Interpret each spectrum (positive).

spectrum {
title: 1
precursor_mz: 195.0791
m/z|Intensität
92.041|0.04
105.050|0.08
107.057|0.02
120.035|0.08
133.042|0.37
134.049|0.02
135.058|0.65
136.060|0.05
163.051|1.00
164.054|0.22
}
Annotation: Losses from the precursor: CH4O to 163.051, C2H4O2 to 135.058. Candidate ion formulas, none certain: C7H16O4P+ (score 0.26, explains 68%). It comes off at 43 s.

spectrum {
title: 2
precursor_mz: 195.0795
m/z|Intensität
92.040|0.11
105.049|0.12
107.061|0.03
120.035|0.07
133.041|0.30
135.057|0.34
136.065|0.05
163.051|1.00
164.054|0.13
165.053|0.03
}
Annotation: Losses from the precursor: C2H4O2 to 135.057. Candidate ion formulas, none certain: C7H16O4P+ (score 0.35, explains 76%); C9H11N2O3+ (score 0.09, explains 65%). It comes off at 48 s.

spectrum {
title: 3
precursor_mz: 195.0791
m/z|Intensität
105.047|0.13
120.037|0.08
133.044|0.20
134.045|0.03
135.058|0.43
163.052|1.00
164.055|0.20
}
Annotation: Losses from the precursor: CH4O to 163.052, C2H4O2 to 135.058. Candidate ion formulas, none certain: C7H16O4P+ (score 0.19, explains 60%); C6H15N2O3S+ (score 0.16, explains 82%). It comes off at 64 s.

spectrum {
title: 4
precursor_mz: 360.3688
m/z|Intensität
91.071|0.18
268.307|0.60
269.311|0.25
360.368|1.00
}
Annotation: Ion formula probably C25H46N+. This scan alone may not settle the call. It comes off at 374 s.

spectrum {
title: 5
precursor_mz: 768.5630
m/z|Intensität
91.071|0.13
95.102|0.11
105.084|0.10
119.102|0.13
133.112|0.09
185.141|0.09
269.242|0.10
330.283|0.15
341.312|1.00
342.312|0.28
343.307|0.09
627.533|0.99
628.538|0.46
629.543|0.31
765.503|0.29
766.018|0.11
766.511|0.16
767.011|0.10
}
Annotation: Likely the lipid PE 38:4 (C43H78NO8P, [M+H]+). Confidence 0.74. It comes off at 445 s.
Annotated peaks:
330.283 = C22H36NO+
627.533 = C41H71O4+

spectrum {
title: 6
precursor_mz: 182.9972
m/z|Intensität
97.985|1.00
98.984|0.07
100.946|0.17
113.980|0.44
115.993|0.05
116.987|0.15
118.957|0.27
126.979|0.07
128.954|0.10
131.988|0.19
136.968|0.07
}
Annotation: Likely inorganic or metal-containing ion. Confidence 0.80. It comes off at 595 s.

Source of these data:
Organism or sample type: Mus musculus
Instrument: micrOTOF-Q II
Preparation in this study: Heart tissue extracted into aqueous and organic phases; analysed by LC-MS on a micrOTOF-Q II.
Study design: Hearts of C3H/HeJ mice infected with Trypanosoma cruzi were extracted into aqueous and organic fractions and profiled by LC-MS to study determinants of Chagas disease progression. Samples cover different infection durations and extract types, plus QC, blanks and check mixes.
Sample metadata: strain: C3H/HeJ; run type: standard
Study: Determinants of Chagas disease progression
Tags: Chagas disease, Trypanosoma cruzi, heart, cardiac, GNPS, mouse
